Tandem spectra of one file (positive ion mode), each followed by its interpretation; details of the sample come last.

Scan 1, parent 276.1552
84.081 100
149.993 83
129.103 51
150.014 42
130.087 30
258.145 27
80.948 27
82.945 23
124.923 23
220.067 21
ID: Ion C11H22N3O5+, likely [M+H]+ of C11H21N3O5; structure open. Elutes at 13 s.
Assigned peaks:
84.081 C5H10N+
129.103 C6H13N2O+
130.087 C6H12NO2+
258.145 C11H20N3O4+
Ranked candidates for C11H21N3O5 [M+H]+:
gamma-Glutamyllysine, NCCCCC(NC(=O)CCC(N)C(=O)O)C(=O)O (0.22)
lysylglutamic acid, NCCCCC(N)C(=O)NC(CCC(=O)O)C(=O)O (0.09)
H-Glu-Lys-OH, NCCCCC(NC(=O)C(N)CCC(=O)O)C(=O)O (0.07)
NC(CCCCNC(=O)CCC(N)C(=O)O)C(=O)O (0.06)
none of these (0.56)

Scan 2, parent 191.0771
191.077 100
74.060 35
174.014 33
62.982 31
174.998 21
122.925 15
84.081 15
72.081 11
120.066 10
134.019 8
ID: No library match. No formula scored well. Small ions: 120.066 C4H10NO3+. Elutes at 15 s.

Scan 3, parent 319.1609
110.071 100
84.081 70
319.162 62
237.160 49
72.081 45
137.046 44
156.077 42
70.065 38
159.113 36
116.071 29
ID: Best ion formula, uncertain: C12H23N4O6+. Elutes at 18 s.
Assigned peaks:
70.065 C4H8N+
72.081 C4H10N+
84.081 C5H10N+
110.071 C5H8N3+
116.071 C5H10NO2+
137.046 C5H5N4O+
156.077 C6H10N3O2+
159.113 C7H15N2O2+
319.162 C12H23N4O6+ (precursor)

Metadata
Species: Homo sapiens
Acquired on: Q Exactive
Preparation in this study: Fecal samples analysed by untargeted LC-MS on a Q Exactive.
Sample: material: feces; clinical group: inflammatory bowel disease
Title: IBD Stool Samples Metabolomics
